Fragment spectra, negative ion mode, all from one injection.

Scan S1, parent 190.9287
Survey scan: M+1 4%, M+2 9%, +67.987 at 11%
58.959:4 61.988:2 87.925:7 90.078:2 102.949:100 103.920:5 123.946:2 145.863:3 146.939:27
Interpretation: Reads as inorganic or metal-containing ion. Confidence 0.80. Retention 489 s. Energy setting: 30.

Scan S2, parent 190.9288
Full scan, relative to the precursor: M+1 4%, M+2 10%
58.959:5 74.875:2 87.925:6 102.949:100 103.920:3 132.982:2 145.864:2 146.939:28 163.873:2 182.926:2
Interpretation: Reads as inorganic or metal-containing ion. Confidence 0.80. Retention 504 s. Energy setting: 30.

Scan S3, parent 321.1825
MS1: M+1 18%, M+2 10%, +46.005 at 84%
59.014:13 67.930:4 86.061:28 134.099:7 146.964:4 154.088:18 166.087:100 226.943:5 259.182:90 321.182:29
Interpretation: C17H25N2O4-; most likely C17H26N2O4 as [M-H]-. No structure assigned. Confidence 0.86. Retention 516 s. Energy setting: 30.
Peak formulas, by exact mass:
- m/z 321.182 precursor
- m/z 259.182 C16H23N2O- (loss of CH2O3)
- m/z 166.087 C9H12NO2- (loss of C8H13NO2)
- m/z 154.088 C8H12NO2- (loss of C9H13NO2)
- m/z 86.061 C4H8NO-
- m/z 59.014 C2H3O2-

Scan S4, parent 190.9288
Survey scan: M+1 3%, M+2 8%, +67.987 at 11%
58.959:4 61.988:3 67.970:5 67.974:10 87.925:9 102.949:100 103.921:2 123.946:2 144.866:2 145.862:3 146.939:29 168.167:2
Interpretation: Reads as inorganic or metal-containing ion. Confidence 0.80. Retention 520 s. Energy setting: 30.

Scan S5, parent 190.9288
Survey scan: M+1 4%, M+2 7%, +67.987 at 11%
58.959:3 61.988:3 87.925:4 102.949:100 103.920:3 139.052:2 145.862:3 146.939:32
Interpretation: Reads as inorganic or metal-containing ion. Confidence 0.80. Retention 551 s. Energy setting: 30.

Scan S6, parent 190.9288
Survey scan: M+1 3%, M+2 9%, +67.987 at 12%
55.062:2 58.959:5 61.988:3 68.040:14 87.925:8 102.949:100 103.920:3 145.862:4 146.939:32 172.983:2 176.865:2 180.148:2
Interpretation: Reads as inorganic or metal-containing ion. Confidence 0.80. Retention 566 s. Energy setting: 30.

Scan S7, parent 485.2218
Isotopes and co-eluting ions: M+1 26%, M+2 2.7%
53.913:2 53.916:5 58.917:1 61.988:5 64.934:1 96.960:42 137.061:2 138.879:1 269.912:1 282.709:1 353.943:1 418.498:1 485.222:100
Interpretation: Tentative formulas, best first: C24H37O8S- (score 0.17, explains 38%). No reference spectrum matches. Retention 591 s. Energy setting: 30.

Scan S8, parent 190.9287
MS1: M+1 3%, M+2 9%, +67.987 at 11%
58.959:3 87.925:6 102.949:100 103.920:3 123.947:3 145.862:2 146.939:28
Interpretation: Reads as inorganic or metal-containing ion. Confidence 0.80. Retention 597 s. Energy setting: 30.

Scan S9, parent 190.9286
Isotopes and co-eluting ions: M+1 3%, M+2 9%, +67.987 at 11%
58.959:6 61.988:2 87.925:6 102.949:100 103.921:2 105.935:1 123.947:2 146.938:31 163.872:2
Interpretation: Reads as inorganic or metal-containing ion. Confidence 0.80. Retention 612 s. Energy setting: 30.

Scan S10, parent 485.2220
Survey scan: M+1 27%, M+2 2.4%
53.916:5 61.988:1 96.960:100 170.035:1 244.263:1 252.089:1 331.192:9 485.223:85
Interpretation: C24H37O8S-; most likely C24H38O8S as [M-H]-. No structure assigned. Confidence 0.82. Retention 623 s. Energy setting: 30.
Ranked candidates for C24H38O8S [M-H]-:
- CC(CCC(=O)O)C1CCC2C3C(OS(=O)(=O)O)CC4CC(=O)CCC4(C)C3CC(O)C12C: 0.23
- CC(CCC(=O)O)C1CCC2C3C(O)CC4CC(OS(=O)(=O)O)CCC4(C)C3CC(=O)C12C (in silico): 0.05
- other: 0.72
Peak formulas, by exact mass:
- m/z 485.223 precursor
- m/z 331.192 C20H27O4- (loss of C4H10O4S)
- m/z 96.960 HO4S-

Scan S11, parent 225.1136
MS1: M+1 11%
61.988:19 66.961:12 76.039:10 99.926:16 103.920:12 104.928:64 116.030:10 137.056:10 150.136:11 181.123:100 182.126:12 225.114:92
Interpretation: Ion formula C12H17O4-; adduct and structure open. A better scan would help confirm this. Retention 627 s. Energy setting: 30.

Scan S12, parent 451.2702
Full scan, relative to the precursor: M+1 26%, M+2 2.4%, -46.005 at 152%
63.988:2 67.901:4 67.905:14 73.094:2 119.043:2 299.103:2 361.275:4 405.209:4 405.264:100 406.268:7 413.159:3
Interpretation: Ion formula C25H39O7-; adduct and structure open. A better scan would help confirm this. Confidence 0.98. Retention 629 s. Energy setting: 30.
Peak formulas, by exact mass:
- m/z 405.264 C24H37O5- (loss of CH2O2)

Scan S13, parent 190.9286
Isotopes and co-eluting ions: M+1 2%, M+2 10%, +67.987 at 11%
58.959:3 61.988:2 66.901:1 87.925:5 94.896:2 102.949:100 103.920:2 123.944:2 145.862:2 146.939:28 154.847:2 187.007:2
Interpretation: Reads as inorganic or metal-containing ion. Confidence 0.80. Retention 644 s. Energy setting: 30.

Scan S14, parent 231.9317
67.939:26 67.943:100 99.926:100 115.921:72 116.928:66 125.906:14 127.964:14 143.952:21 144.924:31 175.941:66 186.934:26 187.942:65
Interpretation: Reads as inorganic or metal-containing ion. Confidence 0.80. Retention 649 s. Energy setting: 30.

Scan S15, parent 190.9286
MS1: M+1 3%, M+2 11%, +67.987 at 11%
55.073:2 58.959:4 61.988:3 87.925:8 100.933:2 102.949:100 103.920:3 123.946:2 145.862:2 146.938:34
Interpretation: Reads as inorganic or metal-containing ion. Confidence 0.80. Retention 659 s. Energy setting: 30.

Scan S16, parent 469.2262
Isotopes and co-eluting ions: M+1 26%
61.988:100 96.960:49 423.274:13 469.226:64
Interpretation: Ion formula C24H37O7S-; adduct and structure open. A better scan would help confirm this. Retention 667 s. Energy setting: 30.

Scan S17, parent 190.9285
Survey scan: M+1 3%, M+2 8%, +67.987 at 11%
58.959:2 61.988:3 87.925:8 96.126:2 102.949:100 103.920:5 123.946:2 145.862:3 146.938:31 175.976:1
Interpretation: Reads as inorganic or metal-containing ion. Confidence 0.80. Retention 675 s. Energy setting: 30.

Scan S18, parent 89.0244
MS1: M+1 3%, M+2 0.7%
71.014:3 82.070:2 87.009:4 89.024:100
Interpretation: C3H5O3-; most likely C3H6O3 as [M-H]-. No structure assigned. Retention 676 s. Energy setting: 30.

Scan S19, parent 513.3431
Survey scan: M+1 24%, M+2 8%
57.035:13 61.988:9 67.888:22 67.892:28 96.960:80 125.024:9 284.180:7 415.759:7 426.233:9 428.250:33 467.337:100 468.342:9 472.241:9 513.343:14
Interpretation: Ion formula C28H49O8-; adduct and structure open. Retention 677 s. Energy setting: 30.

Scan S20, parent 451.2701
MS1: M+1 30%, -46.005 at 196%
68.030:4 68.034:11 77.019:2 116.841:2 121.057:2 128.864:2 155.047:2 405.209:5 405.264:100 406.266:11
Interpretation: Ion formula C25H39O7-; adduct and structure open. Class: Steroids and steroid derivatives. A better scan would help confirm this. Confidence 0.95. Retention 683 s. Energy setting: 30.
Peak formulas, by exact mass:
- m/z 405.264 C24H37O5- (loss of CH2O2)

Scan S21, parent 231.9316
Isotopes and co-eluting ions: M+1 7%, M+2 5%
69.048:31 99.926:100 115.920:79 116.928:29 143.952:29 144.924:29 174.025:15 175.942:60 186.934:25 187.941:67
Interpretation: Reads as inorganic or metal-containing ion. Confidence 0.80. Retention 685 s. Energy setting: 30.

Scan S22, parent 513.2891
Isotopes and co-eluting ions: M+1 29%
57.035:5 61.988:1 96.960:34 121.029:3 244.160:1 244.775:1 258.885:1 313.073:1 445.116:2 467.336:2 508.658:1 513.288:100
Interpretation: C27H45O7S-; most likely C27H46O7S as [M-H]-. No structure assigned. A better scan would help confirm this. Confidence 0.90. Retention 686 s. Energy setting: 30.
Ranked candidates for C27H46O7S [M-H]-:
- eurysterol A sulfonic acid, CC(C)CCCC(C)C1CCC2C1(C)CCC1C23CC(O)C2(O)CC(OS(=O)(=O)O)CCC12CO3: 0.15
- CC(C)CCCC(C)C1CCC2C3=CC(OS(=O)(=O)O)C4(O)CC(O)CCC4(C)C3(O)CCC21C: 0.09
- CC(C)CC(O)CC(C)C1CCC2C3CC4OC45C(O)C(OS(=O)(=O)O)CCC5(C)C3CCC12C: 0.04
- CC(CC=CC(C)C1CCC2C1(C)CCC1C3(C)CCC(O)CC3CC(O)C12O)COS(=O)(=O)O: 0.03
- other: 0.69
Peak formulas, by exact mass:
- m/z 513.288 precursor
- m/z 121.029 C7H5O2-
- m/z 96.960 HO4S-
- m/z 57.035 C3H5O-

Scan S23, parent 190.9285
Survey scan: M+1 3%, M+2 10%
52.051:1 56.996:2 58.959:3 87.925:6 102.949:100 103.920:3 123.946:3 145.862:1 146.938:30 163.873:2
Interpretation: Reads as inorganic or metal-containing ion. Confidence 0.80. Retention 690 s. Energy setting: 30.

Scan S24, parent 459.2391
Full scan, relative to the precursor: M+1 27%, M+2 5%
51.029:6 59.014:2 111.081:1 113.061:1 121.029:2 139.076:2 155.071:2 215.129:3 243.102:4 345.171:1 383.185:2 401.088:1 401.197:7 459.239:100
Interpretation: Best ion formula, uncertain: C26H35O7-. Confidence 0.81. Retention 690 s. Energy setting: 30.
Peak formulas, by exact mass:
- m/z 459.239 precursor
- m/z 401.197 C23H29O6- (loss of C3H6O)
- m/z 383.185 C23H27O5- (loss of C3H8O2)
- m/z 345.171 C20H25O5- (loss of C6H10O2)
- m/z 243.102 C15H15O3-
- m/z 215.129 C11H19O4-
- m/z 155.071 C8H11O3-
- m/z 139.076 C8H11O2-
- m/z 121.029 C7H5O2-
- m/z 113.061 C6H9O2-
- m/z 111.081 C7H11O-
- m/z 59.014 C2H3O2-

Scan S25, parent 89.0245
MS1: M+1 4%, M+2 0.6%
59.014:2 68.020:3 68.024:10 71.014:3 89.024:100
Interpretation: C3H5O3-; most likely C3H6O3 as [M-H]-. No structure assigned. Retention 691 s. Energy setting: 30.

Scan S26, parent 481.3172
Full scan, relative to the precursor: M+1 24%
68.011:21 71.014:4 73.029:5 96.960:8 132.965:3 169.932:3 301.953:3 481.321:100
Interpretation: Formula: undetermined. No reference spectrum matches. Retention 695 s. Energy setting: 30.

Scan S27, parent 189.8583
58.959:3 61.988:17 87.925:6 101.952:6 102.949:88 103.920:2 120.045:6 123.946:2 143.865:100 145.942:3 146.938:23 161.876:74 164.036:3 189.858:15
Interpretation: Reads as inorganic or metal-containing ion. Confidence 0.80. Retention 697 s. Energy setting: 30.

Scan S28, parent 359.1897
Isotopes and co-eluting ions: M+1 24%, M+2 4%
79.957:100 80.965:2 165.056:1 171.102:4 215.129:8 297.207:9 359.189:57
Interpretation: C18H31O5S-; most likely C18H32O5S as [M-H]-. No structure assigned. Class: Fatty Acyls. Confidence 0.86. Retention 700 s. Energy setting: 30.
Ranked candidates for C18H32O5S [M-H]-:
- 12-sulfooctadeca-9,12-dienoic acid, CCCCCC=C(CC=CCCCCCCCC(=O)O)S(=O)(=O)O: 0.17
- CCCCCC=CC=CC(CCCCCCCC(=O)O)S(=O)(=O)O (in silico): 0.09
- 2-sulfooctadeca-9,12-dienoic acid, CCCCCC=CCC=CCCCCCCC(C(=O)O)S(=O)(=O)O: 0.03
- CCCCCC=CC(C=CCCCCCCCC(=O)O)S(=O)(=O)O (in silico): 0.03
- other: 0.68
Peak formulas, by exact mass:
- m/z 359.189 precursor
- m/z 297.207 C17H29O4- (loss of CH2OS)
- m/z 215.129 C11H19O4- (loss of C7H12OS)

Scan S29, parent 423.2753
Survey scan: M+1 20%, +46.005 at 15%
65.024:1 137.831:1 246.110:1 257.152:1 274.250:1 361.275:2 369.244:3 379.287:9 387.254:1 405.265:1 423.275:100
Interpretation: Ion formula C24H39O6-; adduct and structure open. Retention 702 s. Energy setting: 30.

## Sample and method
Acquired on: Thermo Scientific Q Exactive Plus
Accession: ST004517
